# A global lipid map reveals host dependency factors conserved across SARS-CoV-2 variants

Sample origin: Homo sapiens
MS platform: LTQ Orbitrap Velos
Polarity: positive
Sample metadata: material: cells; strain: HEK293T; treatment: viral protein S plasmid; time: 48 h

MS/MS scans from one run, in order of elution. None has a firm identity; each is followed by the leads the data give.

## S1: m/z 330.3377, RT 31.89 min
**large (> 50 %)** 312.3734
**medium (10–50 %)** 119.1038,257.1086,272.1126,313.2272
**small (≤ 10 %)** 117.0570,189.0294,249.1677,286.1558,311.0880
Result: Tentative composition C20H44NO2+. Much of the strong signal is not assigned to this ion.

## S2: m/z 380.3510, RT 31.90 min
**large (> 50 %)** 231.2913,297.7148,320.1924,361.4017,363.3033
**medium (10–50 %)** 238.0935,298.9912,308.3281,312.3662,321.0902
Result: Tentative composition C22H47NNaO2+. Another ion of the same compound would help confirm this.

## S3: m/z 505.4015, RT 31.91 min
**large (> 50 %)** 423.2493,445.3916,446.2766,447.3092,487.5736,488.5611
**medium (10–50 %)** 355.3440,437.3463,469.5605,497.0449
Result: Tentative composition C30H53N2O4+. A better scan would help confirm this. Much of the strong signal is not assigned to this ion.

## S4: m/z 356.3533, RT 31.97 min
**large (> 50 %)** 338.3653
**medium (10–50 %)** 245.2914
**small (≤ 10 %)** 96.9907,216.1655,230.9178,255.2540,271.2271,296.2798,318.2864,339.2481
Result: The ion is C22H46NO2+. A better scan would help confirm this. Much of the strong signal is not assigned to this ion.

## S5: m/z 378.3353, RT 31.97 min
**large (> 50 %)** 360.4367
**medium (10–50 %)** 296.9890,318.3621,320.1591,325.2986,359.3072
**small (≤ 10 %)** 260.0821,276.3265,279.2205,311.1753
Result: The ion is C22H45NNaO2+. Another ion of the same compound would help confirm this. Much of the strong signal is not assigned to this ion.

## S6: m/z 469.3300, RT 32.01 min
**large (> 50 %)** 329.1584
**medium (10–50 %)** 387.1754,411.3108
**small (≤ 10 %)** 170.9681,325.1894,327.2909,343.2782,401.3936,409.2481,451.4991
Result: Tentative composition C28H46NaO4+. A better scan would help confirm this. Much of the strong signal is not assigned to this ion.

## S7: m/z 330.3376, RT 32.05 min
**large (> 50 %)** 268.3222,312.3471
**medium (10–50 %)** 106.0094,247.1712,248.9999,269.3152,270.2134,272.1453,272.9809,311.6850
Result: Tentative composition C20H44NO2+. Much of the strong signal is not assigned to this ion.

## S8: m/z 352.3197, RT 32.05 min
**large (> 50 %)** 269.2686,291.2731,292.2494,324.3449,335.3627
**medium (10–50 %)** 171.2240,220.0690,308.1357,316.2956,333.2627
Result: Tentative composition C20H43NNaO2+. Another ion of the same compound would help confirm this. Much of the strong signal is not assigned to this ion.
